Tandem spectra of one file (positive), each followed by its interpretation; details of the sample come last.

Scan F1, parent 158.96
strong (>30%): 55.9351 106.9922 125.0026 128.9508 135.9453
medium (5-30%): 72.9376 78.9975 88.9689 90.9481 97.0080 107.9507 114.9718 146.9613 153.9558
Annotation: Likely inorganic or metal-containing ion. (p = 0.80). Observed at 104 s.

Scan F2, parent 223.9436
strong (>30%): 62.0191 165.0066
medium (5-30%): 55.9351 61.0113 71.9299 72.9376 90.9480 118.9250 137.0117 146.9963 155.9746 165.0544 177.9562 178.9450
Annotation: Likely inorganic or metal-containing ion. (p = 0.80). Observed at 105 s.

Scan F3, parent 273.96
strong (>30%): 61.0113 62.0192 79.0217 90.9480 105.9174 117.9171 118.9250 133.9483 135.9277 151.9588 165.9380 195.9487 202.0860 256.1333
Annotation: Likely inorganic or metal-containing ion. (p = 0.80). Observed at 104 s.

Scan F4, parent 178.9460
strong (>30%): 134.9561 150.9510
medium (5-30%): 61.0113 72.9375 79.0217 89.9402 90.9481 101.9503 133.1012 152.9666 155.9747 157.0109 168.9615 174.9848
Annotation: Likely inorganic or metal-containing ion. (p = 0.80). Observed at 106 s.

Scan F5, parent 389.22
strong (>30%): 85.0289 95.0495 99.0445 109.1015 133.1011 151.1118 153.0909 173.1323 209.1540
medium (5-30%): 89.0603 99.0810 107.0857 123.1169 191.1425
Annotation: Fragments with one fitting formula: 173.1323 C13H17+, 151.1118 C10H15O+, 123.1169 C9H15+, 109.1015 C8H13+, 107.0857 C8H11+, 99.0810 C6H11O+, 99.0445 C5H7O2+, 95.0495 C6H7O+, 89.0603 C4H9O2+, 85.0289 C4H5O2+. Often a marker: 89.0603 (polyethylene glycol unit); isomers are possible. Formula: undetermined. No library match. Observed at 104 s.

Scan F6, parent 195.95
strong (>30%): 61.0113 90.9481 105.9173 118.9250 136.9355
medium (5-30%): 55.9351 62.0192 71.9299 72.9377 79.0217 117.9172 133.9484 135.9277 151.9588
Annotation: Likely inorganic or metal-containing ion. (p = 0.80). Observed at 104 s.

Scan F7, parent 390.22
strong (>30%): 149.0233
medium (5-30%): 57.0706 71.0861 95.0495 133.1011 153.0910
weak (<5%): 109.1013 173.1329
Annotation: Likely formula C19H32O8 ([M+H]+, ion C19H33O8+). What was isolated is the M+1 isotope of that ion. (p = 0.78). Observed at 106 s.

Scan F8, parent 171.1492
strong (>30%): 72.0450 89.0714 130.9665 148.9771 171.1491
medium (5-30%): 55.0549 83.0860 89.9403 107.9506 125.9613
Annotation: Fragments with one fitting formula: 89.0714 C3H9N2O+, 83.0860 C6H11+, 72.0450 C3H6NO+. Formula: undetermined. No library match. Observed at 105 s.

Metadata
Species: Euphorbiaceae
MS platform: Q-Exactive Plus
Study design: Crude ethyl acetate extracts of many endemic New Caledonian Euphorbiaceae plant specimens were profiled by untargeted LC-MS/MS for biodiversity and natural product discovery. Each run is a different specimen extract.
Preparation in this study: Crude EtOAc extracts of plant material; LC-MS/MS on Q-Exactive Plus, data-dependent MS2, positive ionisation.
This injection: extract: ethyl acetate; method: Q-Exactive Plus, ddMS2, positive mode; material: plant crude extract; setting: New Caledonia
Title: New Caledonian Euphorbiaceae part2
